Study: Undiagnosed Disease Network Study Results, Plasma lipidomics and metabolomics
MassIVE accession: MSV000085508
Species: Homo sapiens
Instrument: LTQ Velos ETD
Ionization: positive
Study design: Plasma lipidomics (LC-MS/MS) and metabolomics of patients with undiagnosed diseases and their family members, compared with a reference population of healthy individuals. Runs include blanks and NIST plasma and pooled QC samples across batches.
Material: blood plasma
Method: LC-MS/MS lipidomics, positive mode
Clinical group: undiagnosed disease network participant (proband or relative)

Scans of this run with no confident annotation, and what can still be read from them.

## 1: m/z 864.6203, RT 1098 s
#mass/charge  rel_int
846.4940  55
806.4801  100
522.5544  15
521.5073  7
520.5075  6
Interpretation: Tentative composition C46H88NO13+. What was isolated is the M+2 isotope of that ion.

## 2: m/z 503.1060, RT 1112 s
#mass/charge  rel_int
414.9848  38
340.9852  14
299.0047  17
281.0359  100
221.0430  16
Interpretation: Reads as siloxane background ion. This scan alone may not settle the call. Confidence 0.93.

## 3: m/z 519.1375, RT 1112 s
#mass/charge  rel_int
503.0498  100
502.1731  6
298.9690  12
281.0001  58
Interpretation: Reads as siloxane background ion. This scan alone may not settle the call. Confidence 0.93.

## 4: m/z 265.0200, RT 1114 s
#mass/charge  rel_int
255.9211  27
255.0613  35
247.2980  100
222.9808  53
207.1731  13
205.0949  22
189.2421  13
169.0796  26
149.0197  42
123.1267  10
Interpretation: Reads as inorganic or metal-containing ion. This scan alone may not settle the call. Confidence 0.68.

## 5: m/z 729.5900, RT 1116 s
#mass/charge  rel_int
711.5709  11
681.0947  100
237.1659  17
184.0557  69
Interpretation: Tentative composition C41H82N2O6P+. This scan alone may not settle the call. Much of the strong signal is not assigned to this ion.

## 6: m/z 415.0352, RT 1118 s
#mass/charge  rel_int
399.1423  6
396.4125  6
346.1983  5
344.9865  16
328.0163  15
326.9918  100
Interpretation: Reads as inorganic or metal-containing ion. This scan alone may not settle the call. Confidence 0.78.

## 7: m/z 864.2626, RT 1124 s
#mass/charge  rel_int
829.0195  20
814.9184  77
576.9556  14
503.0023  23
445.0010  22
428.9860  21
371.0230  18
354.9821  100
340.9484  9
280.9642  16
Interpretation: Reads as siloxane background ion. This scan alone may not settle the call. Confidence 0.93.

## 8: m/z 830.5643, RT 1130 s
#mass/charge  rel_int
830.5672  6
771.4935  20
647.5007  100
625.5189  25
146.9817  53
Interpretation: C46H82NNaO8P+; most likely C46H82NO8P as [M+Na]+. No structure assigned. Likely class: Glycerophospholipids. Confidence 0.78.
Peak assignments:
- 146.9817 = C2H5NaO4P+
- 771.4935 = C43H73NaO8P+
- 830.5672 = C46H82NNaO8P+ (precursor)

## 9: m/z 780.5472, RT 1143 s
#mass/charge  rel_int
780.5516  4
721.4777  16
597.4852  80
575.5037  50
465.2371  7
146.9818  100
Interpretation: C42H80NNaO8P+; most likely C42H80NO8P as [M+Na]+. No structure assigned. Likely class: Glycerophospholipids. Confidence 0.83.
Peak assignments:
- 146.9818 = C2H5NaO4P+
- 465.2371 = C23H39NaO6P+
- 575.5037 = C37H67O4+
- 721.4777 = C39H71NaO8P+
- 780.5516 = C42H80NNaO8P+ (precursor)

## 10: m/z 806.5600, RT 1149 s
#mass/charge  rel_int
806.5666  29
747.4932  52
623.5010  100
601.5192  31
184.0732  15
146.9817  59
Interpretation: Tentative composition C44H82NNaO8P+. Likely class: Glycerophospholipids. This scan alone may not settle the call. Confidence 0.71.
Peak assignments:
- 146.9817 = C2H5NaO4P+
- 601.5192 = C39H69O4+
- 747.4932 = C41H73NaO8P+
- 806.5666 = C44H82NNaO8P+ (precursor)

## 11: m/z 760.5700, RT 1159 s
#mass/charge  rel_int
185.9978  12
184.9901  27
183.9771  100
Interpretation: Tentative composition C45H78NO8+. This scan alone may not settle the call. Much of the strong signal is not assigned to this ion.

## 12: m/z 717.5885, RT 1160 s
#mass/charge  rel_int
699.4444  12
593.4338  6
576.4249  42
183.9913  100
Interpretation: C40H82N2O6P+; most likely C40H81N2O6P as [M+H]+. No structure assigned. Likely class: Sphingolipids. Confidence 0.85.
Peak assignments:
- 183.9913 = C7H5O4P+•

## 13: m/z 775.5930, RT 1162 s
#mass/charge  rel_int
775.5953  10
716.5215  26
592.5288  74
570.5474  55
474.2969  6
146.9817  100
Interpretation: Tentative composition C42H84N2O8P+. This scan alone may not settle the call. Confidence 0.80.
Peak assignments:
- 474.2969 = C24H45NO6P+
- 592.5288 = C37H70NO4+
- 716.5215 = C39H75NO8P+
- 775.5953 = C42H84N2O8P+ (precursor)

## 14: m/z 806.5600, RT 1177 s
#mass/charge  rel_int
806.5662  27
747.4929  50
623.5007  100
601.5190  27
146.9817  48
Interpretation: Tentative composition C44H82NNaO8P+. Likely class: Glycerophospholipids. This scan alone may not settle the call. Confidence 0.72.
Peak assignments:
- 146.9817 = C2H5NaO4P+
- 601.5190 = C39H69O4+
- 747.4929 = C41H73NaO8P+
- 806.5662 = C44H82NNaO8P+ (precursor)

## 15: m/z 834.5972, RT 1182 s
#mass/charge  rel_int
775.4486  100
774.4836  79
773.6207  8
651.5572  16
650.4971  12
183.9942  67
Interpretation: Tentative composition C48H85NO8P+. This scan alone may not settle the call. Much of the strong signal is not assigned to this ion.

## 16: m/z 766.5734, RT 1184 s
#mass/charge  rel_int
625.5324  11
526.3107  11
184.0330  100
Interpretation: Tentative composition C44H81NO7P+. This scan alone may not settle the call. Much of the strong signal is not assigned to this ion.

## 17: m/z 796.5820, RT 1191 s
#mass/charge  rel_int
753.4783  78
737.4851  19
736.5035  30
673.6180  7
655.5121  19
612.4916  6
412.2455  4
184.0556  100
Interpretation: Tentative composition C45H83NO8P+. This scan alone may not settle the call. Much of the strong signal is not assigned to this ion.

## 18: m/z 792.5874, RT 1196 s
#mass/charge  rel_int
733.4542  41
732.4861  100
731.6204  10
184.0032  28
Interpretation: Tentative composition C46H83NO7P+. Much of the strong signal is not assigned to this ion.

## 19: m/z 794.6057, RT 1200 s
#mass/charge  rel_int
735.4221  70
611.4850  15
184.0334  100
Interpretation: Tentative composition C46H85NO7P+. This scan alone may not settle the call. Much of the strong signal is not assigned to this ion.

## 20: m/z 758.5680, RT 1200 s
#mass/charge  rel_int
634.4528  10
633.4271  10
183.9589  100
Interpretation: Tentative composition C42H81NO8P+. This scan alone may not settle the call. Much of the strong signal is not assigned to this ion.

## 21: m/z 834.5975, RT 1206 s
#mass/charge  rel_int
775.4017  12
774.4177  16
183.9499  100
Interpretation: Tentative composition C48H85NO8P+. This scan alone may not settle the call. Much of the strong signal is not assigned to this ion.

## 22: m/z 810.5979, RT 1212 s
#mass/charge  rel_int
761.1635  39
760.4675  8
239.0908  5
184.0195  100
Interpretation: Tentative composition C46H85NO8P+. Much of the strong signal is not assigned to this ion.

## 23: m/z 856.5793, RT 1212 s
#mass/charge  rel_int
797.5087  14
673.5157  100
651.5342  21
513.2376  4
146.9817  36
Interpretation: A weak lead: PC 40:6, C48H84NO8P, [M+Na]+. Confidence 0.61.
Peak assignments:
- 146.9817 = C2H5NaO4P+
- 513.2376 = C27H39NaO6P+
- 797.5087 = C45H75NaO8P+

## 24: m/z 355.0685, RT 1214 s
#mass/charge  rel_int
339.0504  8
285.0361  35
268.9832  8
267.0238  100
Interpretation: Reads as siloxane background ion. This scan alone may not settle the call. Confidence 0.93.

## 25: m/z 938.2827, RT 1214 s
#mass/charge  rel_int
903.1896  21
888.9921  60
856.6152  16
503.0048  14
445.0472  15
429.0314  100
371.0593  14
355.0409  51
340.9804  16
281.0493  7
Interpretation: Reads as siloxane background ion. This scan alone may not settle the call. Confidence 0.93.

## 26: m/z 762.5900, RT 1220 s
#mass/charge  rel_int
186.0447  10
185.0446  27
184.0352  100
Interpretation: Tentative composition C42H83NO8P+. What was isolated is the M+2 isotope of that ion.

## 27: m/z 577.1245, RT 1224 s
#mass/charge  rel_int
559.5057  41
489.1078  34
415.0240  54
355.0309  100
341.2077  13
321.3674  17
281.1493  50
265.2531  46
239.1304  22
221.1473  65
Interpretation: Reads as siloxane background ion. This scan alone may not settle the call. Confidence 0.93.

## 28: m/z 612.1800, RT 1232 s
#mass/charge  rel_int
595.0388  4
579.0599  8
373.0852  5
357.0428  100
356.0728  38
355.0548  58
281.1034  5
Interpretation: Reads as siloxane background ion. This scan alone may not settle the call. Confidence 0.93.

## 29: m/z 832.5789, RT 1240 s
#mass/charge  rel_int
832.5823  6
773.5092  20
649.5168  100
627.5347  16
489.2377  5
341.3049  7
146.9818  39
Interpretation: A weak lead: PC 38:4, C46H84NO8P, [M+Na]+. Confidence 0.50.
Peak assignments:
- 146.9818 = C2H5NaO4P+
- 341.3049 = C21H41O3+
- 489.2377 = C25H39NaO6P+
- 627.5347 = C41H71O4+
- 773.5092 = C43H75NaO8P+
- 832.5823 = C46H84NNaO8P+ (precursor)

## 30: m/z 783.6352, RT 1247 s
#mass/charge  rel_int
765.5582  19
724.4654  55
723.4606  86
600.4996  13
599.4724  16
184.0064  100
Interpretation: Tentative composition C45H88N2O6P+. This scan alone may not settle the call. Much of the strong signal is not assigned to this ion.

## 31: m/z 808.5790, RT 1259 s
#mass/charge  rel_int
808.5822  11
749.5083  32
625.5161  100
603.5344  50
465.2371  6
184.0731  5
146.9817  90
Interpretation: Tentative composition C44H84NNaO8P+. Likely class: Glycerophospholipids. Confidence 0.64.
Peak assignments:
- 146.9817 = C2H5NaO4P+
- 465.2371 = C23H39NaO6P+
- 749.5083 = C41H75NaO8P+
- 808.5822 = C44H84NNaO8P+ (precursor)

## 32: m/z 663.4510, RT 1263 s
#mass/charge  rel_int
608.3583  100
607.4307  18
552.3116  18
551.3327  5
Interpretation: Composition C42H64O4P+; not identified further. This scan alone may not settle the call. Much of the strong signal is not assigned to this ion.

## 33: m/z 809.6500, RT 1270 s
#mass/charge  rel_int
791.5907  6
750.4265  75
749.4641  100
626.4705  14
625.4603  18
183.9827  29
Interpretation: Tentative composition C47H90N2O6P+. This scan alone may not settle the call. Much of the strong signal is not assigned to this ion.

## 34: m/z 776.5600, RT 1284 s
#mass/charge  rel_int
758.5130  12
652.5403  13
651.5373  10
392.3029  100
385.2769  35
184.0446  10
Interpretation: Tentative composition C45H79NO7P+. This scan alone may not settle the call. Confidence 0.68.
Peak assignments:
- 385.2769 = C28H35N+•
- 651.5373 = C39H74NO4P+•
- 652.5403 = C39H75NO4P+
